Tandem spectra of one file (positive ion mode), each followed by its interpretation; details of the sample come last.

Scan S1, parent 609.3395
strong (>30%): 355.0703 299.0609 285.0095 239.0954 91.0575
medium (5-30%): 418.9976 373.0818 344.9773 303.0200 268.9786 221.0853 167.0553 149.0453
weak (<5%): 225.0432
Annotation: Likely siloxane background ion. Confidence 0.95. RT = 7.4 min

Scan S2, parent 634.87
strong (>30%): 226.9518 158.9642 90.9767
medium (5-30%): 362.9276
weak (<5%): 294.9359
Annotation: Likely inorganic or metal-containing ion. Confidence 0.80. RT = 7.8 min

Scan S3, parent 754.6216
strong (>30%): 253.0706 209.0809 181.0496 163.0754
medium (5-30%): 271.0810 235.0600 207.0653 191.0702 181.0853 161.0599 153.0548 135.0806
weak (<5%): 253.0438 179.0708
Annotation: No confident formula. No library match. RT = 6.1 min

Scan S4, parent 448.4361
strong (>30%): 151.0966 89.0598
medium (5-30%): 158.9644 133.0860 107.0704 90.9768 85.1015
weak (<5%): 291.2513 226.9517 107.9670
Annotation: No confident formula. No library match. RT = 6.8 min

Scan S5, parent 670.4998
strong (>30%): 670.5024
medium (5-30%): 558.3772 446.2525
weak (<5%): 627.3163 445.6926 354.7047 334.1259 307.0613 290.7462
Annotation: No confident formula. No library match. RT = 7.8 min

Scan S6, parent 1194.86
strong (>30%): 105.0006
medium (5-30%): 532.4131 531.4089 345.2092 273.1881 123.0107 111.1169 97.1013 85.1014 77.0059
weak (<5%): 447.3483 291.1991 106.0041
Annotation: No confident formula. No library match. RT = 6.4 min

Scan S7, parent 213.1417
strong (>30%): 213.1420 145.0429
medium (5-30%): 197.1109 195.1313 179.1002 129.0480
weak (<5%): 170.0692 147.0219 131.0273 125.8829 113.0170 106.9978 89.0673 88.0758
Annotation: No confident formula. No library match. RT = 7.2 min

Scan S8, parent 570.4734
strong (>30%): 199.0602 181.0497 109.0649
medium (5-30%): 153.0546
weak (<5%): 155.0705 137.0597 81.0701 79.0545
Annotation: No confident formula. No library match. RT = 7.9 min

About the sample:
Mass spectrometer: Q-Exactive
Run type: blank
Study: Pseudonitzschia Metabolomes
Repository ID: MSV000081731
